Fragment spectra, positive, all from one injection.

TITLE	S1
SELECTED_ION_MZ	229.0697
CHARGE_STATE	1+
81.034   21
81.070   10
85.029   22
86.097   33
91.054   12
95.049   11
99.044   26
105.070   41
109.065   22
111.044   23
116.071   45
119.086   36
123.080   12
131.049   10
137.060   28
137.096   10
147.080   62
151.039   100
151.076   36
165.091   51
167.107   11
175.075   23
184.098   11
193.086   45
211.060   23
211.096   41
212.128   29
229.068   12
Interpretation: Neutral losses: H2O to 211.060. Low-mass fragments fit 105.070 C8H9+, 91.054 C7H7+, 85.029 C4H5O2+, 81.070 C6H9+. No confident formula. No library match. RT = 67 s

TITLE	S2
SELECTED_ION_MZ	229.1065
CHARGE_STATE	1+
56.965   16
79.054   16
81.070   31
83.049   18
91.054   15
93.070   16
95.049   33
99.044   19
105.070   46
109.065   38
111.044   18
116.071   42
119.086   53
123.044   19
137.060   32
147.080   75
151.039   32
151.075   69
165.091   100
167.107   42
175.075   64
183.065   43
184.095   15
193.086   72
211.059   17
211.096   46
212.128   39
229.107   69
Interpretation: Neutral losses: H2O to 211.096, 2 H2O to 193.086, 3 H2O to 175.075, CH2O2 + H2O to 165.091. Low-mass fragments fit 119.086 C9H11+, 105.070 C8H9+, 93.070 C7H9+, 91.054 C7H7+, 81.070 C6H9+, 79.054 C6H7+. Commonly read as 91.054 (benzyl or tropylium), though other structures fit. No confident formula. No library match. RT = 73 s

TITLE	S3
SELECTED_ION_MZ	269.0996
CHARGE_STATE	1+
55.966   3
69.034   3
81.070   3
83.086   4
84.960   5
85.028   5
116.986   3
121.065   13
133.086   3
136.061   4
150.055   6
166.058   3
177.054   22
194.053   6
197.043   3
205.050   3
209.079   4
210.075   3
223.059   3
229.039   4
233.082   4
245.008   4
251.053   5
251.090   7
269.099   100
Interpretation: Neutral losses: H2O to 251.090, C2H6O to 223.059, C2H4O2 to 209.079. Low-mass fragments fit 85.028 C4H5O2+, 83.086 C6H11+, 81.070 C6H9+, 69.034 C4H5O+. No confident formula. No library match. RT = 72 s

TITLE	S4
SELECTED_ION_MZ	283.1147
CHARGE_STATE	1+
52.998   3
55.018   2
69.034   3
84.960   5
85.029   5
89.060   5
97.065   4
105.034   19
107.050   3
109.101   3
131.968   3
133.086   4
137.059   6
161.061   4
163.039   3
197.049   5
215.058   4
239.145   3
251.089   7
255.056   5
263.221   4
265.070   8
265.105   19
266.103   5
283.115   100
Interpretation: Tentative composition C12H20NaO6+. RT = 75 s.
Assigned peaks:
- 283.115 precursor
- 265.105 C12H18NaO5+
- 251.089 C11H16NaO5+
- 163.039 C9H7O3+
- 161.061 C10H9O2+
- 137.059 C8H9O2+
- 109.101 C8H13+
- 107.050 C7H7O+
- 105.034 C7H5O+
- 97.065 C6H9O+
- 89.060 C4H9O2+
- 85.029 C4H5O2+
- 69.034 C4H5O+
- 55.018 C3H3O+

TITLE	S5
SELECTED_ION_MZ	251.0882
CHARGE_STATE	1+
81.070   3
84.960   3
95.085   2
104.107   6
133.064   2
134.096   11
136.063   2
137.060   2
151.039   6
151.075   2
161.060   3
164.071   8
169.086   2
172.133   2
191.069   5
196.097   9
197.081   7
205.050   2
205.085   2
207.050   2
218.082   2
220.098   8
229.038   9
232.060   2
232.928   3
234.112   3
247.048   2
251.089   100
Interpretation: The ion is C11H16NaO5+. This ion alone may not settle the call. RT = 69 s

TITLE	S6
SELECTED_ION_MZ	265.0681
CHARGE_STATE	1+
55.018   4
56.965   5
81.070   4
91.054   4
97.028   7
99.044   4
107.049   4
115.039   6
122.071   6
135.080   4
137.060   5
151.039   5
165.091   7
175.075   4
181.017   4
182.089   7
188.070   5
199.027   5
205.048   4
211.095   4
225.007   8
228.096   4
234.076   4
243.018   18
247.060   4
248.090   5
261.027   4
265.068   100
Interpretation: Tentative composition C11H14NaO6+. This ion alone may not settle the call. RT = 70 s

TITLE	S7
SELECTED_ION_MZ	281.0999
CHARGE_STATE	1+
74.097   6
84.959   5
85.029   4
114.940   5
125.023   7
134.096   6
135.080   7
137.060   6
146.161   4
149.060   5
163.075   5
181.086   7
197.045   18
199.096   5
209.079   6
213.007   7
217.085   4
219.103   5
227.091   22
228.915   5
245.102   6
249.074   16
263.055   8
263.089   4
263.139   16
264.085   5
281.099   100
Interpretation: Neutral losses: H2O to 263.089, CH4O to 249.074, CH2O2 + H2O to 217.085. Low-mass fragments fit 134.096 C9H12N+, 85.029 C4H5O2+, 74.097 C4H12N+. No confident formula. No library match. RT = 76 s

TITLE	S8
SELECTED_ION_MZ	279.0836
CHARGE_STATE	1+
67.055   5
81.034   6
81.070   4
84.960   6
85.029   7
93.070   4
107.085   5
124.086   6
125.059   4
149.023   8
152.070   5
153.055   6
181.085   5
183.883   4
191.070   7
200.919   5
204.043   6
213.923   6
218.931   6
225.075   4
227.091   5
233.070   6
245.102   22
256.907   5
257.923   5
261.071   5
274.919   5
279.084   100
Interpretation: Low-mass fragments fit 107.085 C8H11+, 93.070 C7H9+, 85.029 C4H5O2+, 81.070 C6H9+, 67.055 C5H7+. No confident formula. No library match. RT = 65 s

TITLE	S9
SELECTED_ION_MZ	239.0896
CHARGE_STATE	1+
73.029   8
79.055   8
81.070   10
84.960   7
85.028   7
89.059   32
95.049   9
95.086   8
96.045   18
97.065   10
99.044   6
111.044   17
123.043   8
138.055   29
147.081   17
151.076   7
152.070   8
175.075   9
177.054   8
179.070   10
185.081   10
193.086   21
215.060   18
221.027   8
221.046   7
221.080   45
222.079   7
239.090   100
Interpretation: Tentative composition C12H15O5+. RT = 68 s.
Assigned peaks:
- 239.090 precursor
- 221.080 C12H13O4+
- 193.086 C11H13O3+
- 185.081 C9H13O4+
- 179.070 C10H11O3+
- 177.054 C10H9O3+
- 175.075 C11H11O2+
- 151.076 C9H11O2+
- 147.081 C10H11O+
- 123.043 C7H7O2+
- 111.044 C6H7O2+
- 99.044 C5H7O2+
- 97.065 C6H9O+
- 95.086 C7H11+
- 95.049 C6H7O+
- 89.059 C4H9O2+
- 85.028 C4H5O2+
- 81.070 C6H9+
- 79.055 C6H7+
- 73.029 C3H5O2+

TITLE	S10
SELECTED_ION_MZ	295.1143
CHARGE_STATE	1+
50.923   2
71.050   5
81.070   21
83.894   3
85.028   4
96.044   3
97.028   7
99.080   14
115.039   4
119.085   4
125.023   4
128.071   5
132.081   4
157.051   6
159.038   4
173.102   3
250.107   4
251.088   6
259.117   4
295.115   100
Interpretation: Tentative composition C13H20NaO6+. This ion alone may not settle the call. RT = 71 s.
Assigned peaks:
- 295.115 precursor
- 251.088 C11H16NaO5+
- 157.051 C7H9O4+
- 125.023 C6H5O3+
- 119.085 C9H11+
- 115.039 C5H7O3+
- 99.080 C6H11O+
- 97.028 C5H5O2+
- 85.028 C4H5O2+
- 81.070 C6H9+
- 71.050 C4H7O+

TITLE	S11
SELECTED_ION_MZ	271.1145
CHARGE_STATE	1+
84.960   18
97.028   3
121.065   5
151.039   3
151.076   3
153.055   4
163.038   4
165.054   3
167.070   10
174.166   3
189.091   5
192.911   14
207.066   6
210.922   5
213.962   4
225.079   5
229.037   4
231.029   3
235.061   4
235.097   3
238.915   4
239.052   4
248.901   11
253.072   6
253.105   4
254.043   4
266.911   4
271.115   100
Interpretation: Reads as inorganic or metal-containing ion. This scan alone may not settle the call. RT = 68 s

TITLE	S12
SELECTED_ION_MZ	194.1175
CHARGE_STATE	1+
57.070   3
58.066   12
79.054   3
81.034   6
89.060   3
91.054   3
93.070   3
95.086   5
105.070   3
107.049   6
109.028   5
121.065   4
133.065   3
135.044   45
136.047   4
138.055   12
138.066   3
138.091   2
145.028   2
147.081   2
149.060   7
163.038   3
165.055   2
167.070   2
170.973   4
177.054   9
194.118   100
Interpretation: Likely formula C11H15NO2 ([M+H]+, ion C11H16NO2+). RT = 70 s.
Assigned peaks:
- 194.118 precursor
- 149.060 C9H9O2+
- 147.081 C10H11O+
- 138.091 C8H12NO+
- 138.055 C7H8NO2+
- 135.044 C8H7O2+
- 133.065 C9H9O+
- 121.065 C8H9O+
- 109.028 C6H5O2+
- 107.049 C7H7O+
- 105.070 C8H9+
- 95.086 C7H11+
- 93.070 C7H9+
- 91.054 C7H7+
- 81.034 C5H5O+
- 79.054 C6H7+
- 58.066 C3H8N+
- 57.070 C4H9+

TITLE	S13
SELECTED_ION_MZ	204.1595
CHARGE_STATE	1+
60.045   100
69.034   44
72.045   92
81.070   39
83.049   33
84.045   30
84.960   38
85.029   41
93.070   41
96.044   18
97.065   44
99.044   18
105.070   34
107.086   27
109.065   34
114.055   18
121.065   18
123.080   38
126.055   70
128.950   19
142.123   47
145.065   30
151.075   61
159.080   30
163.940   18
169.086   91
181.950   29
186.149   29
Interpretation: Tentative composition C10H22NO3+. RT = 73 s.
Assigned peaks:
- 186.149 C10H20NO2+
- 123.080 C8H11O+
- 109.065 C7H9O+
- 107.086 C8H11+
- 105.070 C8H9+
- 99.044 C5H7O2+
- 97.065 C6H9O+
- 93.070 C7H9+
- 85.029 C4H5O2+
- 83.049 C5H7O+
- 81.070 C6H9+
- 69.034 C4H5O+

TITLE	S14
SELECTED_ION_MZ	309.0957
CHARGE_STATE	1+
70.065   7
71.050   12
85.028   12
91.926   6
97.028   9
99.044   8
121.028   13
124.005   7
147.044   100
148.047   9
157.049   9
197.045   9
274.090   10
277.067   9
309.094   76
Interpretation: Neutral losses: C6H10O5 to 147.044. Low-mass fragments fit 85.028 C4H5O2+, 70.065 C4H8N+. Tentative formulas, best first: C9H18N4O6P+ (89% of fragment height). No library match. RT = 72 s

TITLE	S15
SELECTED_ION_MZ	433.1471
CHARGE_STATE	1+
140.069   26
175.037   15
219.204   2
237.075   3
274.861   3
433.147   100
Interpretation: Tentative composition C18H26KN4O6+. This ion alone may not settle the call. RT = 69 s

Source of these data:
Sample origin: Mus musculus
MS platform: Q Exactive
Study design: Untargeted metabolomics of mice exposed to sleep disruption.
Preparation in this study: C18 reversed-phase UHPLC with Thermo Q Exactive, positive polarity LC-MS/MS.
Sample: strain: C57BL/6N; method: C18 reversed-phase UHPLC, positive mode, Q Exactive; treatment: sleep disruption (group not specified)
Project: ONR MouseStudy
